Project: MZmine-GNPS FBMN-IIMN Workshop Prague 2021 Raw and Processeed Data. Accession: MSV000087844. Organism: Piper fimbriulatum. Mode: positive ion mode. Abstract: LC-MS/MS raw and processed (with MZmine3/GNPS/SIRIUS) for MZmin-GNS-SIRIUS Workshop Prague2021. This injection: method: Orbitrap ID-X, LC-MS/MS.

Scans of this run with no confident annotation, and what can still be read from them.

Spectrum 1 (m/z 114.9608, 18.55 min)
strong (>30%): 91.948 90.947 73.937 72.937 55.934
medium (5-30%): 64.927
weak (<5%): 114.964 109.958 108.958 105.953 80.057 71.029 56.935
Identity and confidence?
Likely inorganic or metal-containing ion. Estimated probability 0.80.

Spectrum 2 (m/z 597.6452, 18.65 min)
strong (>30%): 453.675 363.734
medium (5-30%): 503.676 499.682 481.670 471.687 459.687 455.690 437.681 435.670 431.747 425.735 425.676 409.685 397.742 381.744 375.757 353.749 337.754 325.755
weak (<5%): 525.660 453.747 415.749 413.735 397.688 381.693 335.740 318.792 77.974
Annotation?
Likely inorganic or metal-containing ion. Estimated probability 0.80.

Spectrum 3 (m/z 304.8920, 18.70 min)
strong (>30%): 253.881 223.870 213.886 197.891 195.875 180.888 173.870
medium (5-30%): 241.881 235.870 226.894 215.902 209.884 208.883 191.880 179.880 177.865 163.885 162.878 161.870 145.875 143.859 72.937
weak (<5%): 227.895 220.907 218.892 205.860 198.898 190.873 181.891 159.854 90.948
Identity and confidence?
Likely inorganic or metal-containing ion. Estimated probability 0.80.

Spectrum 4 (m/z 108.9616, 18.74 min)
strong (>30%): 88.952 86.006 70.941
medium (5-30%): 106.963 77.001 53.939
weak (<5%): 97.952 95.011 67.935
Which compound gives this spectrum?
Likely inorganic or metal-containing ion. Estimated probability 0.80.

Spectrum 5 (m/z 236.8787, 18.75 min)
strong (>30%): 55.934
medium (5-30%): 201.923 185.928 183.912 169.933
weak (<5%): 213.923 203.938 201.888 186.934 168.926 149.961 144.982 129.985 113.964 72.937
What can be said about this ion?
Likely inorganic or metal-containing ion. Estimated probability 0.80.

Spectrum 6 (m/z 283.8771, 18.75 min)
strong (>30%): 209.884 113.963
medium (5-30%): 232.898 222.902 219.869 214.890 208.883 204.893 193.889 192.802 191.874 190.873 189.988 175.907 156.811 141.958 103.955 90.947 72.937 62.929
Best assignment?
Likely inorganic or metal-containing ion. Estimated probability 0.80.

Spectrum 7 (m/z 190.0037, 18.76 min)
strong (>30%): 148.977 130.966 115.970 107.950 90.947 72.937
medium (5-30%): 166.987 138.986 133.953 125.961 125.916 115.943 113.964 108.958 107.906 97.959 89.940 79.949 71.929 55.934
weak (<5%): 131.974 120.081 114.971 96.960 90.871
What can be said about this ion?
Likely inorganic or metal-containing ion. Estimated probability 0.80.

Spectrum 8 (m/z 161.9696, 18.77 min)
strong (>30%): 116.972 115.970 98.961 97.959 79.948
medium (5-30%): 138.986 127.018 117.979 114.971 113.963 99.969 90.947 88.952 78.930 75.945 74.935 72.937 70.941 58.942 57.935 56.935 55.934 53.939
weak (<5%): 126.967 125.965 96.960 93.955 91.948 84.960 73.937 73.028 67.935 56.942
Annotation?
Likely inorganic or metal-containing ion. Estimated probability 0.80.

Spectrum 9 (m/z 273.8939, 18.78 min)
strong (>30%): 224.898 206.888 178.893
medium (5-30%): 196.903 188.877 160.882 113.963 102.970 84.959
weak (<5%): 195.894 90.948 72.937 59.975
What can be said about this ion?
Likely inorganic or metal-containing ion. Estimated probability 0.80.

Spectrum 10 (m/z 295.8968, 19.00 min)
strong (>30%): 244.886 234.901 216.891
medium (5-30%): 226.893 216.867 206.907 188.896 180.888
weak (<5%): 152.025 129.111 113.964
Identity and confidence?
Likely inorganic or metal-containing ion. Estimated probability 0.80.

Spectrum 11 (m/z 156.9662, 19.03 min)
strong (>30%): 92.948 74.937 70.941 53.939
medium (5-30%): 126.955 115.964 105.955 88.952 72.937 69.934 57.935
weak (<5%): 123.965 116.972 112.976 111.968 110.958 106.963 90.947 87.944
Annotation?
Likely inorganic or metal-containing ion. Estimated probability 0.80.

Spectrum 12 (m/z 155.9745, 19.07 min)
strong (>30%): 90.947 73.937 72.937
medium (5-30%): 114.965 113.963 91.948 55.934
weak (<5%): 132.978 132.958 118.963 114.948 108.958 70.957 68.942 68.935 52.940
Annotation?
Likely inorganic or metal-containing ion. Estimated probability 0.80.

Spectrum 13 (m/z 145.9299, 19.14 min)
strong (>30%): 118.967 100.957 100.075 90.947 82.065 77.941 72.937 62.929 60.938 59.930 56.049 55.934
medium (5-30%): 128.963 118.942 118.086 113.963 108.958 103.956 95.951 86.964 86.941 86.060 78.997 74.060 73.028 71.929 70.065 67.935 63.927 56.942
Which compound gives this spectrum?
Likely inorganic or metal-containing ion. Estimated probability 0.80.
